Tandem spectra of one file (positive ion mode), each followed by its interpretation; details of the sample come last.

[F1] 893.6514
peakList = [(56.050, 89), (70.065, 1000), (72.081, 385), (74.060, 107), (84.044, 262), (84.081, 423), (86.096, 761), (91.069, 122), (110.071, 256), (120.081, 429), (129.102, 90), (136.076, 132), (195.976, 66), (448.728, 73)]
Small ions: 136.076 C8H10NO+, 120.081 C8H10N+, 86.096 C5H12N+, 84.081 C5H10N+, 84.044 C4H6NO+, 74.060 C3H8NO+, 72.081 C4H10N+, 70.065 C4H8N+, 56.050 C3H6N+. Possible markers: 120.081 (phenylalanine immonium), 86.096 (leucine or isoleucine immonium), 84.081 (lysine or pipecolate immonium). It comes off at 328 s.

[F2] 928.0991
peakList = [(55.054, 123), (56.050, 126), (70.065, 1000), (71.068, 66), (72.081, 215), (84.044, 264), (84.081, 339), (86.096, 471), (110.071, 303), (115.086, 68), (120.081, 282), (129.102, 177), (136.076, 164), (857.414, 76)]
Small ions: 136.076 C8H10NO+, 129.102 C6H13N2O+, 120.081 C8H10N+, 115.086 C5H11N2O+, 110.071 C5H8N3+, 86.096 C5H12N+, 84.081 C5H10N+, 84.044 C4H6NO+, 72.081 C4H10N+, 70.065 C4H8N+, 56.050 C3H6N+, 55.054 C4H7+. Possible markers: 136.076 (tyrosine immonium), 120.081 (phenylalanine immonium), 110.071 (histidine immonium). It comes off at 328 s.

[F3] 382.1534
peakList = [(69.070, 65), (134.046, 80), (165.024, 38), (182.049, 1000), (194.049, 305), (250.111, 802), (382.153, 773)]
Likely CSc1nc(NCC=C(C)C)c2ncn(C3OC(CO)C(O)C3O)c2n1 (C16H23N5O4S, [M+H]+). Confidence 0.78. It comes off at 330 s.
Possible structures for C16H23N5O4S [M+H]+ (probability): CSc1nc(NCC=C(C)C)c2ncn(C3OC(CO)C(O)C3O)c2n1, p=0.78 | none of these, p=0.22
Peak formulas, by exact mass: 382.153 precursor | 250.111 C11H16N5S+ from *n1cnc2c(NCC=C(C)C)nc(SC)nc21 | 194.049 C7H8N5S+ | 182.049 C6H8N5S+ | 134.046 C5H4N5+ | 69.070 C5H9+ from *CC=C(C)C

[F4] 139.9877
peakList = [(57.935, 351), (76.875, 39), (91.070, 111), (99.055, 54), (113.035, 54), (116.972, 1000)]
Likely inorganic or metal-containing ion. This scan alone may not settle the call. Confidence 0.78. It comes off at 331 s.

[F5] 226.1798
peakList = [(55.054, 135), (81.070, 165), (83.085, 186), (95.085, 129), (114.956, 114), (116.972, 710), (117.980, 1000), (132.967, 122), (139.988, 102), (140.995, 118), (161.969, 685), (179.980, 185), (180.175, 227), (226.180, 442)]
Tentative composition C13H24NO2+. Some main peaks are unassigned, so the spectrum may be mixed. It comes off at 327 s.

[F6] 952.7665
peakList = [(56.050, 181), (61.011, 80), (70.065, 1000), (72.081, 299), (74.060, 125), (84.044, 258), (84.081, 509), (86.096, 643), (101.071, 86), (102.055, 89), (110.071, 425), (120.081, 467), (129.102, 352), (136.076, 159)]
Small ions: 136.076 C8H10NO+, 129.102 C6H13N2O+, 120.081 C8H10N+, 110.071 C5H8N3+, 102.055 C4H8NO2+, 101.071 C4H9N2O+, 86.096 C5H12N+, 84.081 C5H10N+, 84.044 C4H6NO+, 74.060 C3H8NO+, 72.081 C4H10N+, 70.065 C4H8N+, 56.050 C3H6N+. Possible markers: 136.076 (tyrosine immonium), 120.081 (phenylalanine immonium), 110.071 (histidine immonium). It comes off at 313 s.

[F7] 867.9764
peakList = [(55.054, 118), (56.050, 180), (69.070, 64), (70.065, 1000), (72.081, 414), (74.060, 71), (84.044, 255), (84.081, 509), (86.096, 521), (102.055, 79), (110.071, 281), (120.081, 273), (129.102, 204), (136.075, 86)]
Small ions: 136.075 C8H10NO+, 129.102 C6H13N2O+, 120.081 C8H10N+, 110.071 C5H8N3+, 102.055 C4H8NO2+, 86.096 C5H12N+, 84.081 C5H10N+, 84.044 C4H6NO+, 74.060 C3H8NO+, 72.081 C4H10N+, 70.065 C4H8N+, 69.070 C5H9+, 56.050 C3H6N+, 55.054 C4H7+. Possible markers: 120.081 (phenylalanine immonium), 110.071 (histidine immonium), 86.096 (leucine or isoleucine immonium). It comes off at 314 s.

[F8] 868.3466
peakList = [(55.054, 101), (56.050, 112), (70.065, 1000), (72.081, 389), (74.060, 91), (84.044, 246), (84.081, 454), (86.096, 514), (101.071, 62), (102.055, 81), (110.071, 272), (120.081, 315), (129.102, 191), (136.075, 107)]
Small ions: 136.075 C8H10NO+, 129.102 C6H13N2O+, 120.081 C8H10N+, 110.071 C5H8N3+, 102.055 C4H8NO2+, 101.071 C4H9N2O+, 86.096 C5H12N+, 84.081 C5H10N+, 84.044 C4H6NO+, 74.060 C3H8NO+, 72.081 C4H10N+, 70.065 C4H8N+, 56.050 C3H6N+, 55.054 C4H7+. Possible markers: 120.081 (phenylalanine immonium), 110.071 (histidine immonium), 86.096 (leucine or isoleucine immonium). It comes off at 323 s.

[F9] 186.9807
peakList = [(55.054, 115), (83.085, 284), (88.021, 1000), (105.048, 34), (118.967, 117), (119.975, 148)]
Likely inorganic or metal-containing ion. This scan alone may not settle the call. Confidence 0.78. It comes off at 334 s.

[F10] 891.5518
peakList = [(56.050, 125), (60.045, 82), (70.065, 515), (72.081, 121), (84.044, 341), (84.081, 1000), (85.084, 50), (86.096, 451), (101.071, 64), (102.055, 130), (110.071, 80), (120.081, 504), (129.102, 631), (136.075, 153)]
Small ions: 136.075 C8H10NO+, 129.102 C6H13N2O+, 120.081 C8H10N+, 110.071 C5H8N3+, 102.055 C4H8NO2+, 101.071 C4H9N2O+, 86.096 C5H12N+, 84.081 C5H10N+, 84.044 C4H6NO+, 72.081 C4H10N+, 70.065 C4H8N+, 60.045 C2H6NO+, 56.050 C3H6N+. Possible markers: 136.075 (tyrosine immonium), 120.081 (phenylalanine immonium), 86.096 (leucine or isoleucine immonium). It comes off at 315 s.

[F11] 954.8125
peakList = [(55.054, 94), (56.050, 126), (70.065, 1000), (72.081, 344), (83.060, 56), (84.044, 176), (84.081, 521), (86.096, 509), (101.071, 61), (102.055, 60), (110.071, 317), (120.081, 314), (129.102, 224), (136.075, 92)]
Small ions: 129.102 C6H13N2O+, 120.081 C8H10N+, 110.071 C5H8N3+, 102.055 C4H8NO2+, 101.071 C4H9N2O+, 86.096 C5H12N+, 84.081 C5H10N+, 84.044 C4H6NO+, 83.060 C4H7N2+, 72.081 C4H10N+, 70.065 C4H8N+, 56.050 C3H6N+, 55.054 C4H7+. Possible markers: 120.081 (phenylalanine immonium), 110.071 (histidine immonium), 86.096 (leucine or isoleucine immonium). It comes off at 313 s.

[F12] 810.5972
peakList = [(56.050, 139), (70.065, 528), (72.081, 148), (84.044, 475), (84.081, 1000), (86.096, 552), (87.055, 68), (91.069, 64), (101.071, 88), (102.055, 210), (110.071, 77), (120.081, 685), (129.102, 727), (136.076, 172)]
Probably PC 36:1, C44H86NO8P, as [M+Na]+. This ion alone may not settle the call. Confidence 0.85. It comes off at 321 s.
Peak formulas, by exact mass: 136.076 C8H10NO+ | 120.081 C8H10N+ | 102.055 C4H8NO2+ | 86.096 C5H12N+ | 84.081 C5H10N+ | 84.044 C4H6NO+ | 72.081 C4H10N+ | 70.065 C4H8N+ | 56.050 C3H6N+

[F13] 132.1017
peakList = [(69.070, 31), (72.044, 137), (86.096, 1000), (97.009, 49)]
[M+H]+ of C6H13NO2; a weak lead is Leucine, CC(C)CC(N)C(=O)O or something close to it. Confidence 0.68. It comes off at 313 s.
Possible structures for C6H13NO2 [M+H]+ (probability): Leucine, CC(C)CC(N)C(=O)O, p=0.68 | Isoleucine, CCC(C)C(N)C(=O)O, p=0.04 | none of these, p=0.28
Peak formulas, by exact mass: 86.096 C5H12N+ (loss of CH2O2) | 72.044 C3H6NO+ (loss of C3H8O)

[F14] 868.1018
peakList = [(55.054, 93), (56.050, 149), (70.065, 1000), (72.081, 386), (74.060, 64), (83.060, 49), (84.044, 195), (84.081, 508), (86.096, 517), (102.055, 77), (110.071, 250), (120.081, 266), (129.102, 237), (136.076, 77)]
Small ions: 136.076 C8H10NO+, 129.102 C6H13N2O+, 120.081 C8H10N+, 110.071 C5H8N3+, 102.055 C4H8NO2+, 86.096 C5H12N+, 84.081 C5H10N+, 84.044 C4H6NO+, 74.060 C3H8NO+, 72.081 C4H10N+, 70.065 C4H8N+, 56.050 C3H6N+, 55.054 C4H7+. Possible markers: 120.081 (phenylalanine immonium), 110.071 (histidine immonium), 86.096 (leucine or isoleucine immonium). It comes off at 312 s.

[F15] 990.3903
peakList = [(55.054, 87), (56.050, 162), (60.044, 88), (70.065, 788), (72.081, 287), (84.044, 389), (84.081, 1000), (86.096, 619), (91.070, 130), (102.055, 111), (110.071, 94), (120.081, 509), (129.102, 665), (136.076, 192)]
Small ions: 136.076 C8H10NO+, 129.102 C6H13N2O+, 120.081 C8H10N+, 110.071 C5H8N3+, 102.055 C4H8NO2+, 86.096 C5H12N+, 84.081 C5H10N+, 84.044 C4H6NO+, 72.081 C4H10N+, 70.065 C4H8N+, 60.044 C2H6NO+, 56.050 C3H6N+, 55.054 C4H7+. Possible markers: 136.076 (tyrosine immonium), 120.081 (phenylalanine immonium), 86.096 (leucine or isoleucine immonium). It comes off at 329 s.

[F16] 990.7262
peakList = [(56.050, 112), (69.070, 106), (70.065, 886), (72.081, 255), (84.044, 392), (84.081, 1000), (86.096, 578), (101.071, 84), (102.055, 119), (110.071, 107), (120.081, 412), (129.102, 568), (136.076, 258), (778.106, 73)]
Small ions: 136.076 C8H10NO+, 129.102 C6H13N2O+, 120.081 C8H10N+, 110.071 C5H8N3+, 102.055 C4H8NO2+, 101.071 C4H9N2O+, 86.096 C5H12N+, 84.081 C5H10N+, 84.044 C4H6NO+, 72.081 C4H10N+, 70.065 C4H8N+, 69.070 C5H9+, 56.050 C3H6N+. Possible markers: 136.076 (tyrosine immonium), 120.081 (phenylalanine immonium), 86.096 (leucine or isoleucine immonium). It comes off at 332 s.

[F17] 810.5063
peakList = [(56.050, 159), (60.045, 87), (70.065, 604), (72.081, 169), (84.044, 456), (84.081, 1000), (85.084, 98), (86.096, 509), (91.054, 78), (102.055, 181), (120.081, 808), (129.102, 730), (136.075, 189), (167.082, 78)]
Small ions: 167.082 C8H11N2O2+, 136.075 C8H10NO+, 129.102 C6H13N2O+, 120.081 C8H10N+, 102.055 C4H8NO2+, 91.054 C7H7+, 86.096 C5H12N+, 84.081 C5H10N+, 84.044 C4H6NO+, 72.081 C4H10N+, 70.065 C4H8N+, 60.045 C2H6NO+, 56.050 C3H6N+. Possible markers: 136.075 (tyrosine immonium), 120.081 (phenylalanine immonium), 86.096 (leucine or isoleucine immonium). It comes off at 321 s.

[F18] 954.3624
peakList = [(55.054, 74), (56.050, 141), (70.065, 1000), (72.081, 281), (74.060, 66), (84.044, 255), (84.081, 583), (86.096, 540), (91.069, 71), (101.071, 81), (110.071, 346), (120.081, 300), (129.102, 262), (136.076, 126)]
Small ions: 136.076 C8H10NO+, 120.081 C8H10N+, 110.071 C5H8N3+, 101.071 C4H9N2O+, 86.096 C5H12N+, 84.081 C5H10N+, 84.044 C4H6NO+, 74.060 C3H8NO+, 72.081 C4H10N+, 70.065 C4H8N+, 56.050 C3H6N+, 55.054 C4H7+. Possible markers: 120.081 (phenylalanine immonium), 110.071 (histidine immonium), 86.096 (leucine or isoleucine immonium). It comes off at 314 s.

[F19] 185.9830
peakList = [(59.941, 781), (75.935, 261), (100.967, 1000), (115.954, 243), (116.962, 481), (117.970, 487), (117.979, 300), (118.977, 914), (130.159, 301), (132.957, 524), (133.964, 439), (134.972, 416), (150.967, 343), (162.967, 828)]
Likely inorganic or metal-containing ion. Confidence 0.80. It comes off at 333 s.

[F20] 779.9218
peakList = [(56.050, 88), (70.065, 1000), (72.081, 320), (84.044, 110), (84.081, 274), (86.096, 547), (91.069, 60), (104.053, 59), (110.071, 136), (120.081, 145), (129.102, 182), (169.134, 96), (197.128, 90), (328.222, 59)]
Small ions: 169.134 C9H17N2O+, 129.102 C6H13N2O+, 120.081 C8H10N+, 110.071 C5H8N3+, 86.096 C5H12N+, 84.081 C5H10N+, 84.044 C4H6NO+, 72.081 C4H10N+, 70.065 C4H8N+, 56.050 C3H6N+. Possible markers: 86.096 (leucine or isoleucine immonium), 84.081 (lysine or pipecolate immonium), 70.065 (proline immonium). It comes off at 313 s.

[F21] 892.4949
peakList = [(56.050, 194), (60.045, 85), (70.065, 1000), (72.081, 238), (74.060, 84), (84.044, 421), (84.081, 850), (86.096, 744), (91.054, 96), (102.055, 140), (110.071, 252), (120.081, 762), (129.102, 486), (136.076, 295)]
Small ions: 136.076 C8H10NO+, 129.102 C6H13N2O+, 120.081 C8H10N+, 110.071 C5H8N3+, 102.055 C4H8NO2+, 91.054 C7H7+, 86.096 C5H12N+, 84.081 C5H10N+, 84.044 C4H6NO+, 74.060 C3H8NO+, 72.081 C4H10N+, 70.065 C4H8N+, 60.045 C2H6NO+, 56.050 C3H6N+. Possible markers: 136.076 (tyrosine immonium), 120.081 (phenylalanine immonium), 110.071 (histidine immonium). It comes off at 319 s.

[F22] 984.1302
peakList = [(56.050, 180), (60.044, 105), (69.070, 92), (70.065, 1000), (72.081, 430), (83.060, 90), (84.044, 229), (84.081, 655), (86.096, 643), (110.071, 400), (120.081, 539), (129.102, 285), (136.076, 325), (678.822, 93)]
Small ions: 136.076 C8H10NO+, 120.081 C8H10N+, 86.096 C5H12N+, 84.081 C5H10N+, 84.044 C4H6NO+, 83.060 C4H7N2+, 72.081 C4H10N+, 70.065 C4H8N+, 69.070 C5H9+, 60.044 C2H6NO+, 56.050 C3H6N+. Possible markers: 136.076 (tyrosine immonium), 120.081 (phenylalanine immonium), 86.096 (leucine or isoleucine immonium). It comes off at 317 s.

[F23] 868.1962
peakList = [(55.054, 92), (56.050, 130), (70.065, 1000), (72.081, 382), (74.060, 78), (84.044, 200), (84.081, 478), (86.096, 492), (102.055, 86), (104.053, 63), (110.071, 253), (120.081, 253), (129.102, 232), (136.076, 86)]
Small ions: 136.076 C8H10NO+, 129.102 C6H13N2O+, 120.081 C8H10N+, 110.071 C5H8N3+, 102.055 C4H8NO2+, 86.096 C5H12N+, 84.081 C5H10N+, 84.044 C4H6NO+, 74.060 C3H8NO+, 72.081 C4H10N+, 70.065 C4H8N+, 56.050 C3H6N+, 55.054 C4H7+. Possible markers: 120.081 (phenylalanine immonium), 110.071 (histidine immonium), 86.096 (leucine or isoleucine immonium). It comes off at 313 s.

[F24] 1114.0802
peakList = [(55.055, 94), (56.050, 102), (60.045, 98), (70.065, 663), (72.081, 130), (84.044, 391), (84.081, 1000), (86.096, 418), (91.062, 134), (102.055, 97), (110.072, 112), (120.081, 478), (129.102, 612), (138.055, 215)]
Small ions: 138.055 C7H8NO2+, 129.102 C6H13N2O+, 120.081 C8H10N+, 102.055 C4H8NO2+, 86.096 C5H12N+, 84.081 C5H10N+, 84.044 C4H6NO+, 72.081 C4H10N+, 70.065 C4H8N+, 60.045 C2H6NO+, 56.050 C3H6N+, 55.055 C4H7+. Possible markers: 120.081 (phenylalanine immonium), 86.096 (leucine or isoleucine immonium), 84.081 (lysine or pipecolate immonium). It comes off at 326 s.

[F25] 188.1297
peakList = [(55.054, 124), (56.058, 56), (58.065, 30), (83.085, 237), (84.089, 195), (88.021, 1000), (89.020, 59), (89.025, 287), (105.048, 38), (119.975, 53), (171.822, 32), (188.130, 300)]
[M+H]+ of C9H18N2S; best candidate, uncertain: 3-cyclohexyl-1,1-dimethylthiourea, CN(C)C(=S)NC1CCCCC1. The selected precursor is its M+1 isotope peak. Confidence 0.69. It comes off at 334 s.

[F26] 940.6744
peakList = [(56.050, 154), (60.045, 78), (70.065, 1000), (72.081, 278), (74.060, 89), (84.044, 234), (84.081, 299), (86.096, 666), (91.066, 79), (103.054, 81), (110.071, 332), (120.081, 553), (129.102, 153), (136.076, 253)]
Small ions: 136.076 C8H10NO+, 129.102 C6H13N2O+, 120.081 C8H10N+, 110.071 C5H8N3+, 103.054 C8H7+, 86.096 C5H12N+, 84.081 C5H10N+, 84.044 C4H6NO+, 74.060 C3H8NO+, 72.081 C4H10N+, 70.065 C4H8N+, 60.045 C2H6NO+, 56.050 C3H6N+. Possible markers: 136.076 (tyrosine immonium), 120.081 (phenylalanine immonium), 110.071 (histidine immonium). It comes off at 317 s.

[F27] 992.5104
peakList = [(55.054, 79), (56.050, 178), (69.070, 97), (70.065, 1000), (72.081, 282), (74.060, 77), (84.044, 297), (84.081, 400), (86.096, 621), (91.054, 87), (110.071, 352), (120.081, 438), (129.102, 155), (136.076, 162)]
Small ions: 136.076 C8H10NO+, 129.102 C6H13N2O+, 120.081 C8H10N+, 110.071 C5H8N3+, 91.054 C7H7+, 86.096 C5H12N+, 84.081 C5H10N+, 84.044 C4H6NO+, 74.060 C3H8NO+, 72.081 C4H10N+, 70.065 C4H8N+, 69.070 C5H9+, 56.050 C3H6N+, 55.054 C4H7+. Possible markers: 136.076 (tyrosine immonium), 120.081 (phenylalanine immonium), 110.071 (histidine immonium). It comes off at 320 s.

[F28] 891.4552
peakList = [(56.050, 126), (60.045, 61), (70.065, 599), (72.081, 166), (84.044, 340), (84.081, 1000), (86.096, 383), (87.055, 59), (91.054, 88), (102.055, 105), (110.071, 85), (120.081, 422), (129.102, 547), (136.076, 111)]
Small ions: 136.076 C8H10NO+, 129.102 C6H13N2O+, 120.081 C8H10N+, 110.071 C5H8N3+, 102.055 C4H8NO2+, 91.054 C7H7+, 87.055 C3H7N2O+, 86.096 C5H12N+, 84.081 C5H10N+, 84.044 C4H6NO+, 72.081 C4H10N+, 70.065 C4H8N+, 60.045 C2H6NO+, 56.050 C3H6N+. Possible markers: 120.081 (phenylalanine immonium), 86.096 (leucine or isoleucine immonium), 84.081 (lysine or pipecolate immonium). It comes off at 329 s.

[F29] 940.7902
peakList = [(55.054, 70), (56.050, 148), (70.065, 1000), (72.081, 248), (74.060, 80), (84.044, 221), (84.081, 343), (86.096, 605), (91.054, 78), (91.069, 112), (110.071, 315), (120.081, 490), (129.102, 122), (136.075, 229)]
Small ions: 136.075 C8H10NO+, 129.102 C6H13N2O+, 120.081 C8H10N+, 110.071 C5H8N3+, 91.054 C7H7+, 86.096 C5H12N+, 84.081 C5H10N+, 84.044 C4H6NO+, 74.060 C3H8NO+, 72.081 C4H10N+, 70.065 C4H8N+, 56.050 C3H6N+, 55.054 C4H7+. Possible markers: 136.075 (tyrosine immonium), 120.081 (phenylalanine immonium), 110.071 (histidine immonium). It comes off at 324 s.

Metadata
Organism: Mus musculus
Instrument: Q Exactive
Sample metadata: extract: 70% methanol; genotype: wild type; material: kidney
Data set: BAAT knockout mouse metabolome
